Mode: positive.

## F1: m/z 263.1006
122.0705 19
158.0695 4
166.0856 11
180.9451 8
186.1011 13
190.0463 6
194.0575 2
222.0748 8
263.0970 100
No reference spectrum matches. Formula candidates: C8H15N4O6+ (score 0.10, explains 88%). tR 0.8 min.

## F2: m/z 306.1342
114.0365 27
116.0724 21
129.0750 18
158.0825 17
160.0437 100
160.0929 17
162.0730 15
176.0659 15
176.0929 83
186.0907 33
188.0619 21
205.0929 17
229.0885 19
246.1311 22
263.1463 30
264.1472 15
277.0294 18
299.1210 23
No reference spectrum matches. No confident formula. Low-mass fragments fit 116.0724 C5H10NO2+. tR 1.2 min.

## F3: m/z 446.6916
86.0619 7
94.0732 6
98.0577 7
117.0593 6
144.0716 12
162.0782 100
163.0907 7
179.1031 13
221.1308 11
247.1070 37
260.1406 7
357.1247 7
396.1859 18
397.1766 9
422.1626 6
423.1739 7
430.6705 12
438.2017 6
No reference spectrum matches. No confident formula. Low-mass fragments fit 86.0619 C4H8NO+. tR 2.1 min.

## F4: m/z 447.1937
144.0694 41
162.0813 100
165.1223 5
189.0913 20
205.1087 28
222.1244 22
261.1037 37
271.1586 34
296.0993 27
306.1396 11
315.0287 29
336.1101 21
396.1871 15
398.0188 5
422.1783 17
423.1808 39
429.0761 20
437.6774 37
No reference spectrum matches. No confident formula. Precursor loses C6H8O6 to 271.1586. Low-mass fragments fit 165.1223 C6H17N2O3+. tR 2.1 min.

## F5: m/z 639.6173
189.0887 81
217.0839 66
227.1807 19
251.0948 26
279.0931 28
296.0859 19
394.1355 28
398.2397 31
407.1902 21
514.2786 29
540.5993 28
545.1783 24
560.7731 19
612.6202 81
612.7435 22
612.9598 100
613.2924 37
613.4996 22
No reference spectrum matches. No confident formula. tR 2.5 min.

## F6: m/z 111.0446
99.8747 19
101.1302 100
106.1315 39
Ion formula probably C6H7O2+. tR 2.5 min.

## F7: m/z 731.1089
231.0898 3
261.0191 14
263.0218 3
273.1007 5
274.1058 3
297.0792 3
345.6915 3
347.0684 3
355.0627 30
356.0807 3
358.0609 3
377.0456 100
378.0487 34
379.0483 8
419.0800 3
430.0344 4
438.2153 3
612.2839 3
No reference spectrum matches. Formula candidates: C32H27O20+ (score 0.11, explains 90%). tR 3.2 min.

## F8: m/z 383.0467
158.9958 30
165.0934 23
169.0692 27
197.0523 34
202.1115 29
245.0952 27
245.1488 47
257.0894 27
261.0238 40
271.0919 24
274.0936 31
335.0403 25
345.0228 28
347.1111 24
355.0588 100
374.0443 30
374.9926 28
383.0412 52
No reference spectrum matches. No confident formula. Precursor loses CH4S to 335.0403. tR 3.2 min.

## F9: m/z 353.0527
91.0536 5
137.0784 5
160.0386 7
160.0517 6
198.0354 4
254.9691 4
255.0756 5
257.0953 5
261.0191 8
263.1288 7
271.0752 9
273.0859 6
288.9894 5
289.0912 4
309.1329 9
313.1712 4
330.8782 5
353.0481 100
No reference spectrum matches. No confident formula. Precursor loses HPO3 to 273.0859, H3PO4 to 255.0756. tR 3.5 min.

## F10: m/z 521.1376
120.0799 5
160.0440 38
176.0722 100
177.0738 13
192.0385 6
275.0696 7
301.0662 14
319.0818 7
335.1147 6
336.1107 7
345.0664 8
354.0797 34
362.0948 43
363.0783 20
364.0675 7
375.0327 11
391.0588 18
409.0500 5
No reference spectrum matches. Formula candidates: C22H25N4O9S+ (score 0.10, explains 100%). tR 3.7 min.

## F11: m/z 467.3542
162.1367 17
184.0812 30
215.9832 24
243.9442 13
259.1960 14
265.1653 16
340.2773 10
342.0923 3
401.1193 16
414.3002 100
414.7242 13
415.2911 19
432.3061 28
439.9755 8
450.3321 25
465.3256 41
The ion is C26H47N2O5+. This ion alone may not settle the call. Much of the strong signal is not assigned to this ion. tR 4.8 min.

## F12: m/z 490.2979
104.1094 15
118.0903 22
145.0527 8
181.1040 17 C14H13+
184.0778 28 C12H10NO+
192.0031 22 C3H8NNaO5P+
197.1225 16
201.0064 13
206.0358 15
213.0103 12
258.9647 13
285.2534 13
360.1022 6
385.8303 9
394.2108 10
431.2171 49 C19H37NaO7P+ loss of C3H9N
465.0626 12
490.2936 100 precursor
Probably LPC 14:0, C22H46NO7P, as [M+Na]+. This ion alone may not settle the call. tR 5.4 min.

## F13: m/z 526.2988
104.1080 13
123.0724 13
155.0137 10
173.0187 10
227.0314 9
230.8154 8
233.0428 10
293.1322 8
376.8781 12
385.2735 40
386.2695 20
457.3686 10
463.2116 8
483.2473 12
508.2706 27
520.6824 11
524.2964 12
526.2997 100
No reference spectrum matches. No confident formula. Precursor loses C2H8NO4P to 385.2735. Low-mass fragments fit 104.1080 C5H14NO+. Commonly read as 104.1080 (choline), though other structures fit. tR 5.6 min.

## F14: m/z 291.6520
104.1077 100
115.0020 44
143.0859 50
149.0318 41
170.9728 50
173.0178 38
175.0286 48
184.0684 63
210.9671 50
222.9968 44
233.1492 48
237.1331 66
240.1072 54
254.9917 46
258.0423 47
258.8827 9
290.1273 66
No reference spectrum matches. No confident formula. tR 5.8 min.

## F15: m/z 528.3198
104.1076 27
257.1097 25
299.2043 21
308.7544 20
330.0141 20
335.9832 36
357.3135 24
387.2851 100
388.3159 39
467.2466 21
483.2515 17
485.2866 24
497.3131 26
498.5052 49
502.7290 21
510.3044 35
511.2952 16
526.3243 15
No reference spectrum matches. No confident formula. Precursor loses NH3 to 511.2952, H2O to 510.3044. Low-mass fragments fit 104.1076 C5H14NO+. Commonly read as 104.1076 (choline), though other structures fit. tR 5.8 min.

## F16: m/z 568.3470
104.1043 35
125.0033 41
166.0563 14
184.0734 95 C5H15NO4P+
198.9646 19
245.9842 17
262.8723 15
262.9461 14
298.8071 13
357.9690 17
509.2643 98 C27H42O7P+ loss of C3H9N
510.2549 30
510.2920 14
552.3270 12
553.2510 14
565.7924 14
566.2712 12
568.3420 100 precursor
A weak lead: LPC 22:6, C30H50NO7P, [M+H]+. tR 6.0 min.

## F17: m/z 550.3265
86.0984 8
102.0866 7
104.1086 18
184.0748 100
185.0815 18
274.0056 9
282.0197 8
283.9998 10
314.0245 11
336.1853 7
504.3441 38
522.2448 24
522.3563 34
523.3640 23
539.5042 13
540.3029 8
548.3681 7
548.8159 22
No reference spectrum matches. No confident formula. Low-mass fragments fit 104.1086 C5H14NO+, 86.0984 C5H12N+. Commonly read as 104.1086 (choline), though other structures fit. tR 6.2 min.

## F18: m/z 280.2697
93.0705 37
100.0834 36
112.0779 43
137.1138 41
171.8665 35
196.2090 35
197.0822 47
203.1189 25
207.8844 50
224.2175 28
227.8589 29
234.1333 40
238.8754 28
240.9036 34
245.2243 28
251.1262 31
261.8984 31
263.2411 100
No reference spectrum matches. No confident formula. Precursor loses NH3 to 263.2411. tR 6.7 min.

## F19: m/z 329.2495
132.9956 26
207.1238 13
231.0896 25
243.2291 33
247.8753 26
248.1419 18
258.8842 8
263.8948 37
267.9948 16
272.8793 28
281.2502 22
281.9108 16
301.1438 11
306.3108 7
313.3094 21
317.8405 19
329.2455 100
Ion formula probably C20H34NaO2+. This ion alone may not settle the call. Much of the strong signal is not assigned to this ion. tR 7.3 min.

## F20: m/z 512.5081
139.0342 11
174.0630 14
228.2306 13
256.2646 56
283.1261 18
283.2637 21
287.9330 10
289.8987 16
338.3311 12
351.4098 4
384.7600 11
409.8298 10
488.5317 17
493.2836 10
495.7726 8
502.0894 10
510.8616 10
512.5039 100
Ion formula probably C32H66NO3+. tR 7.6 min.

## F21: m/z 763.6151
173.0781 7 C6H14NaO4+
182.8942 6
316.1031 9
321.2460 6 C20H33O3+
340.8049 6
369.3561 9 C27H45+
393.2906 100 C20H41O7+
394.3148 21
395.3028 7 C20H43O7+
413.2585 7 C22H37O7+
439.8370 6
482.6945 11
495.2979 6 C25H44NaO8+
684.5648 8
694.0154 11
719.2458 7
720.5834 7
722.0111 7
Tentatively Di(2-ethylhexyl) adipate, CCCCC(CC)COC(=O)CCCCC(=O)OCC(CC)CCCC (C22H42O4, [2M+Na]+). This ion alone may not settle the call. tR 8.1 min.

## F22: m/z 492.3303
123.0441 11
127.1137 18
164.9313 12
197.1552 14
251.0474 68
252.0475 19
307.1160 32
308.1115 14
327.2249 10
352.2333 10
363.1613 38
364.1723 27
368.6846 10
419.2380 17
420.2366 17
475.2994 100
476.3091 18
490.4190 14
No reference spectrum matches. No confident formula. Precursor loses NH3 to 475.2994. Low-mass fragments fit 127.1137 C8H15O+. tR 8.2 min.

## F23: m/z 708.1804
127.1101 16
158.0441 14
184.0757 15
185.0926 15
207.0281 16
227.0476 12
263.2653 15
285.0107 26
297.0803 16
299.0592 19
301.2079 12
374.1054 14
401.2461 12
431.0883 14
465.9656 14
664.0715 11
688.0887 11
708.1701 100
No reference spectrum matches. No confident formula. tR 8.3 min.

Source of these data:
Source: Homo sapiens
Acquired on: maXis
Preparation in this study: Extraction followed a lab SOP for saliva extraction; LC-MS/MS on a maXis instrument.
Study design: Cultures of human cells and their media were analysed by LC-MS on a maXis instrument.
Method: maXis
Material: cell culture
Title: Human cell cultures
